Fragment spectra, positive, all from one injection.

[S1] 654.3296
(148.0296 : 2.2) / (148.0360 : 4.2) / (148.0427 : 2.3) / (148.0491 : 2.0) / (337.0211 : 9.7) C11H15O8P2+ / (393.0829 : 11.2) C15H23O8P2+ / (469.1154 : 4.2) / (525.1768 : 24.9) C25H35O8P2+ / (581.2388 : 82.8) C29H43O8P2+ loss of C4H11N / (637.3011 : 100.0) C33H51O8P2+ loss of NH3
Result: [M+NH4]+ of C33H50O8P2; best candidate, uncertain: CC(C)(C)c1ccc(OP2(=O)OCC3(CO2)COP(=O)(Oc2ccc(C(C)(C)C)cc2C(C)(C)C)OC3)c(C(C)(C)C)c1. Observed at 10.6 min.
Candidates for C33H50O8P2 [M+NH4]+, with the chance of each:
- 62% CC(C)(C)c1ccc(OP2(=O)OCC3(CO2)COP(=O)(Oc2ccc(C(C)(C)C)cc2C(C)(C)C)OC3)c(C(C)(C)C)c1
- 38% none of these

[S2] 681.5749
(133.0961 : 2.0) C5H13N2O2+ / (141.0647 : 1.9) C6H9N2O2+ / (159.0749 : 2.4) C6H11N2O3+ / (237.2192 : 2.5) C16H29O+ / (305.2940 : 1.8) / (309.2876 : 1.3) C19H37N2O+ / (333.2875 : 7.4) C21H37N2O+ / (351.2718 : 0.6) / (351.2977 : 31.3) C21H39N2O2+ / (352.2817 : 13.1) C21H38NO3+
(369.3082 : 18.9) C21H41N2O3+ / (370.2932 : 0.6) / (387.3181 : 2.3) C21H43N2O4+ / (663.5618 : 2.2) C40H75N2O5+ loss of H2O / (681.5729 : 100.0) precursor
Result: [M+H]+ of C40H76N2O6; a weak lead is CCCCCCCCCCCCCC(CC(=O)NC(CCCN)C(=O)O)OC(=O)CC(O)CCCCCCCC1CC1CCCCCC or something close to it. Class: Carboxylic acids and derivatives. Observed at 10.6 min.
Candidates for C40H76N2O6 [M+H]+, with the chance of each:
- 34% CCCCCCCCCCCCCC(CC(=O)NC(CCCN)C(=O)O)OC(=O)CC(O)CCCCCCCC1CC1CCCCCC
- 23% CCCCCCCCCCCCCC(CC(=O)NC(CCCN)C(=O)O)OC(=O)C(O)CCCCCCCCC1CC1CCCCCC
- 43% none of these

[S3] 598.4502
(130.0848 : 1.3) / (131.0689 : 1.2) C6H11O3+ / (133.0849 : 26.4) C6H13O3+ / (161.0794 : 1.7) C7H13O4+ / (177.1107 : 15.3) C8H17O4+ / (178.1575 : 1.1) C12H20N+ / (183.2084 : 2.4) C13H27+ / (205.1054 : 6.4) C9H17O5+ / (221.1363 : 3.2) C10H21O5+ / (239.1461 : 1.9) C10H23O6+
(249.1308 : 2.6) C11H21O6+ / (255.2296 : 7.7) C16H31O2+ / (271.2607 : 3.3) C17H35O2+ / (283.1725 : 2.7) C12H27O7+ / (309.1868 : 1.0) / (315.2862 : 3.2) C19H39O3+ / (327.1985 : 3.3) C14H31O8+ / (371.2246 : 21.6) C16H35O9+ / (399.2194 : 6.7) C17H35O10+ / (553.4274 : 14.8) C29H61O9+ loss of CH3NO
(581.4222 : 3.3) C30H61O10+ loss of NH3 / (598.4480 : 100.0) precursor
Result: Ion formula probably C30H64NO10+. A better scan would help confirm this. Observed at 10.8 min.
Candidates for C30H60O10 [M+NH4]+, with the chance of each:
- 45% CCCCCCCCCCCCCC(=O)OCCOCCOCCOCCOCCOCCOCCOCCO
- 55% none of these

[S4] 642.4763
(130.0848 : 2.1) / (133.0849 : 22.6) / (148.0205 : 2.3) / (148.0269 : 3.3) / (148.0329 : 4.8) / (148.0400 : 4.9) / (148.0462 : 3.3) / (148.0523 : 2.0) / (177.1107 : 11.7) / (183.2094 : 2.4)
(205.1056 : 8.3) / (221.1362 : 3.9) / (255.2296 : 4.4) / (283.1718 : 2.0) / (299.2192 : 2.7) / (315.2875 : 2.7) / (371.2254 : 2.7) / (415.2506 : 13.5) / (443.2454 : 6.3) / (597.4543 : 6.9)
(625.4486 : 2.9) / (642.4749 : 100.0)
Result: Neutral losses: NH3 to 625.4486, CH3NO to 597.4543. By mass alone: 133.0849 C6H13O3+, 130.0848 C6H12NO2+. Observed at 10.8 min.

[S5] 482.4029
(130.0853 : 2.9) / (133.0849 : 62.9) / (177.1107 : 31.1) / (183.2093 : 2.2) / (195.1212 : 6.2) C8H19O5+ / (221.1365 : 3.1) / (239.1474 : 6.9) C10H23O6+ / (271.2607 : 11.2) / (283.1728 : 100.0) C12H27O7+ / (315.2869 : 5.3)
(377.3242 : 2.1) / (421.3501 : 2.4) / (422.2924 : 19.3) / (465.3751 : 82.2) C25H53O7+ loss of NH3 / (482.3985 : 9.7) precursor
Result: Likely formula C25H52O7 ([M+NH4]+, ion C25H56NO7+). Observed at 10.8 min.
Candidates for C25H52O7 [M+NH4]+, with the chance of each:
- 33% CCCCCCCCCCCCCOCCOCCOCCOCCOCCOCCO
- 15% CC(C)CCCCCCCCCCOCCOCCOCCOCCOCCOCCO
- 52% none of these

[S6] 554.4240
(133.0849 : 41.6) C6H13O3+ / (148.0367 : 3.5) / (177.1107 : 16.6) C8H17O4+ / (183.2092 : 2.5) C13H27+ / (205.1049 : 6.6) C9H17O5+ / (221.1365 : 4.3) C10H21O5+ / (223.0618 : 13.4) / (225.0411 : 3.1) / (239.1469 : 5.1) C10H23O6+ / (255.2295 : 13.0) C16H31O2+
(271.2613 : 2.3) C17H35O2+ / (283.1732 : 4.4) C12H27O7+ / (285.0075 : 7.3) / (299.0592 : 8.1) / (315.2872 : 4.3) C19H39O3+ / (327.1988 : 41.0) C14H31O8+ / (355.0672 : 21.2) / (355.1934 : 8.7) C15H31O9+ / (371.0982 : 11.1) / (509.4014 : 28.9) C27H57O8+ loss of CH3NO
(537.3986 : 3.4) / (554.4223 : 100.0) precursor
Result: Ion formula probably C28H60NO9+. A better scan would help confirm this. Observed at 10.8 min.
Candidates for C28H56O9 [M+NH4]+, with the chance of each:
- 46% CCCCCCCCCCCCCC(=O)OCCOCCOCCOCCOCCOCCOCCO
- 54% none of these

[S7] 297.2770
(121.1003 : 18.6) C9H13+ / (123.1158 : 6.9) C9H15+ / (125.0952 : 4.7) C8H13O+ / (135.1158 : 28.4) C10H15+ / (137.1312 : 3.8) / (139.1106 : 6.8) C9H15O+ / (149.1313 : 21.4) C11H17+ / (151.1470 : 3.4) / (153.1261 : 5.8) C10H17O+ / (163.1468 : 13.4) C12H19+
(165.1626 : 3.3) / (167.1415 : 4.4) C11H19O+ / (177.1625 : 8.3) / (181.1569 : 3.3) / (191.1779 : 7.3) / (195.1725 : 3.3) / (205.1937 : 3.3) / (209.1882 : 3.0) / (247.2400 : 49.2) C18H31+ loss of CH6O2 / (256.2614 : 100.0)
(265.2505 : 30.0) C18H33O+ loss of CH4O
Result: The ion is C19H37O2+. Observed at 10.8 min.

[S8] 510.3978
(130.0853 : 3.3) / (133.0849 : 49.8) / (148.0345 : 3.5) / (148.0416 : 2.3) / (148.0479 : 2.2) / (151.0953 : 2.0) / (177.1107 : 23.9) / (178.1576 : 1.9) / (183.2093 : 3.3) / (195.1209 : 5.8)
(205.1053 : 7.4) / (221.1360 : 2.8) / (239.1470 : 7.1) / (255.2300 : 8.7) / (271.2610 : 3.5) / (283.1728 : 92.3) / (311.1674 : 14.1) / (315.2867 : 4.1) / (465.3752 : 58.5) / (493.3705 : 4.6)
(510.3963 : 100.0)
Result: Formula candidates: C26H56NO8+ (score 0.29, explains 92%). Neutral losses: CH3NO to 465.3752. By mass alone: 133.0849 C6H13O3+. Observed at 10.8 min.

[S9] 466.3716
(133.0849 : 39.4) / (151.0952 : 5.2) C6H15O4+ / (177.1107 : 10.8) / (195.1210 : 4.2) C8H19O5+ / (205.1052 : 2.3) / (239.1469 : 100.0) C10H23O6+ / (255.2297 : 5.7) C16H31O2+ / (267.1416 : 12.4) C11H23O7+ / (421.3491 : 49.1) C23H49O6+ loss of CH3NO / (425.2117 : 3.9)
(449.3449 : 2.7) / (466.3699 : 29.9) precursor
Result: Likely formula C24H48O7 ([M+NH4]+, ion C24H52NO7+). Observed at 10.8 min.

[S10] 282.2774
(121.1003 : 13.5) C9H13+ / (123.1159 : 4.5) C9H15+ / (125.0951 : 6.5) C8H13O+ / (128.1059 : 8.3) C7H14NO+ / (134.0954 : 5.9) / (135.1158 : 19.3) C10H15+ / (139.1106 : 6.4) C9H15O+ / (142.1216 : 5.5) C8H16NO+ / (149.1313 : 13.3) C11H17+ / (153.1261 : 4.4) C10H17O+
(156.1368 : 4.6) C9H18NO+ / (163.1468 : 8.0) / (165.1624 : 3.3) C12H21+ / (167.1414 : 3.5) C11H19O+ / (170.1524 : 3.7) C10H20NO+ / (177.1623 : 6.2) / (191.1777 : 5.5) / (212.1993 : 3.0) C13H26NO+ loss of C5H10 / (240.2664 : 4.3) C16H34N+ loss of C2H2O / (247.2399 : 35.0) C18H31+ loss of H2O + NH3
(265.2504 : 30.2) C18H33O+ loss of NH3 / (282.2768 : 100.0) precursor
Result: A weak lead: FA 18:1 amide, C18H35NO, [M+H]+. Observed at 10.8 min.

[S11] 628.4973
(130.0852 : 3.9) / (133.0848 : 71.2) C6H13O3+ / (177.1107 : 30.2) C8H17O4+ / (221.1368 : 6.6) C10H21O5+ / (223.0618 : 3.1) / (239.1467 : 3.0) / (283.1729 : 4.4) C12H27O7+ / (299.0594 : 2.8) / (327.1988 : 4.6) C14H31O8+ / (355.0664 : 5.8)
(371.0980 : 2.6) / (371.2245 : 6.3) C16H35O9+ / (415.2505 : 100.0) C18H39O10+ / (628.4957 : 33.6) precursor
Result: Likely formula C32H66O10 ([M+NH4]+, ion C32H70NO10+). Class: Organooxygen compounds. Observed at 10.9 min.
Candidates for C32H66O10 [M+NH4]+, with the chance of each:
- 51% CCCCCCCCCCCCCCOCCOCCOCCOCCOCCOCCOCCOCCOCCO
- 49% none of these

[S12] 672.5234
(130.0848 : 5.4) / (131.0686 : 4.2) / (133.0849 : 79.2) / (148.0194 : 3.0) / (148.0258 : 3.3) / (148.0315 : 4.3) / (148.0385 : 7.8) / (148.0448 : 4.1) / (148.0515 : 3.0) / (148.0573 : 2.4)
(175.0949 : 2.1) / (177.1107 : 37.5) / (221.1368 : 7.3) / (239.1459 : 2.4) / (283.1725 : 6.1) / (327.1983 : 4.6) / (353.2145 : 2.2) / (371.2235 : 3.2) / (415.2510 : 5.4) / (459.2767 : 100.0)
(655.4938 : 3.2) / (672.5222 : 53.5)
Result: By mass alone: 133.0849 C6H13O3+, 130.0848 C6H12NO2+. Observed at 10.9 min.

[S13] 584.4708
(130.0852 : 2.6) / (133.0849 : 55.1) C6H13O3+ / (177.1107 : 25.2) C8H17O4+ / (221.1366 : 4.6) C10H21O5+ / (239.1471 : 2.9) / (283.1729 : 6.0) C12H27O7+ / (283.2609 : 4.8) C18H35O2+ / (311.2921 : 6.4) C20H39O2+ / (327.1986 : 6.5) C14H31O8+ / (371.2247 : 100.0) C16H35O9+
(567.4437 : 2.1) / (584.4697 : 26.5) precursor
Result: Ion formula probably C30H66NO9+. Observed at 10.9 min.
Candidates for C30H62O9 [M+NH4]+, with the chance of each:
- 47% CCCCCCCCCCCCCCOCCOCCOCCOCCOCCOCCOCCOCCO
- 53% none of these

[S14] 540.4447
(133.0849 : 46.7) / (177.1107 : 17.5) / (221.1367 : 3.0) / (239.1468 : 4.1) C10H23O6+ / (283.1726 : 4.4) C12H27O7+ / (327.1987 : 100.0) C14H31O8+ / (523.4172 : 3.0) / (540.4435 : 14.6) precursor
Result: Likely formula C28H58O8 ([M+NH4]+, ion C28H62NO8+). Observed at 10.9 min.
Candidates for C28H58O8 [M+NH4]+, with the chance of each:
- 51% CCCCCCCCCCCCCCOCCOCCOCCOCCOCCOCCOCCO
- 3% CCCCCCCCCCCCC(C)OCCOCCOCCOCCOCCOCCOCCO (in silico)
- 46% none of these

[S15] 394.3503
(130.0850 : 4.9) / (133.0848 : 36.9) / (147.1003 : 13.0) C7H15O3+ / (151.0951 : 8.4) C6H15O4+ / (165.1109 : 2.8) / (177.1106 : 9.8) / (194.1604 : 2.8) / (195.1209 : 100.0) C8H19O5+ / (209.1365 : 34.8) C9H21O5+ / (257.2450 : 6.0)
(289.1111 : 2.5) / (318.9108 : 2.6) / (323.2974 : 2.6) / (353.2636 : 4.3) / (360.9160 : 2.9) / (362.2760 : 4.1) / (368.0643 : 2.6) / (376.2308 : 2.6) / (376.3250 : 2.7) / (377.3226 : 21.0) C21H45O5+ loss of NH3
(381.6940 : 3.0) / (394.3459 : 21.9) precursor
Result: Likely formula C21H44O5 ([M+NH4]+, ion C21H48NO5+). Observed at 11.0 min.
Candidates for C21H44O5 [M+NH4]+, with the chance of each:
- 38% 2-[2-[2-(2-tridecoxyethoxy)ethoxy]ethoxy]ethanol, CCCCCCCCCCCCCOCCOCCOCCOCCO
- 62% none of these

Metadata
Listed for the study as a whole: Synechococcus, environmental samples
MS platform: Orbitrap Fusion
Preparation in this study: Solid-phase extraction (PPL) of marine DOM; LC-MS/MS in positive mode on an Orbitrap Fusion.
Sample: method: positive mode MS2, Orbitrap Fusion; material: marine DOM (PPL extract)
Study: DOM Interlab-LCMS 2021 - lab20
